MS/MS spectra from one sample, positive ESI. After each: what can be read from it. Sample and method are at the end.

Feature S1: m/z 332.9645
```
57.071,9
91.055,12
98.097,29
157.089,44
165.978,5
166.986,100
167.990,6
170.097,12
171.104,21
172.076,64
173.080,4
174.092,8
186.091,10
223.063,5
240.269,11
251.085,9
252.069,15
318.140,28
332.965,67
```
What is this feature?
The ion at 166.986 would be the monomer if this is a proton-bound dimer. Small ions: 98.097 C6H12N+, 91.055 C7H7+, 57.071 C4H9+. Formula: undetermined. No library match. Retention time: 1696 s.

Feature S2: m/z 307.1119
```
57.071,9 C4H9+
84.082,7 C5H10N+
157.089,40 C11H11N+•
170.097,16
171.104,21
172.076,100 C11H10NO+
173.080,9
174.092,15
186.092,7 C12H12NO+
203.094,7
219.072,5
233.154,7
234.059,7 C12H12NO2S+ (loss of C3H7NO)
292.125,49
293.128,6
300.101,6
307.112,28 precursor
```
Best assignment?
Ion formula probably C15H19N2O3S+. Retention time: 1696 s.

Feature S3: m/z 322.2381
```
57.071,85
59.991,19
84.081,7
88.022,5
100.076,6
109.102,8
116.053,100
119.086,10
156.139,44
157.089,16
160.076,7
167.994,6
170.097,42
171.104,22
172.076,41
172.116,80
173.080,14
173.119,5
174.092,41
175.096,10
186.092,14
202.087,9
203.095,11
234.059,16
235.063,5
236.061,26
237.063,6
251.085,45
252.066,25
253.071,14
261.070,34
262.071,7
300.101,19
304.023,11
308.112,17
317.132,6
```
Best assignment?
Ion formula probably C19H32NO3+. Some main peaks are unassigned, so the spectrum may be mixed. Retention time: 1696 s.

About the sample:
Source given for the study: environmental samples
Study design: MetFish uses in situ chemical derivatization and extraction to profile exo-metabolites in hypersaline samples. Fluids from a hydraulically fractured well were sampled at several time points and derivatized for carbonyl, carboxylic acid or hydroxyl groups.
Material: fracking fluid
Method: amino acid targeted analysis
Dataset: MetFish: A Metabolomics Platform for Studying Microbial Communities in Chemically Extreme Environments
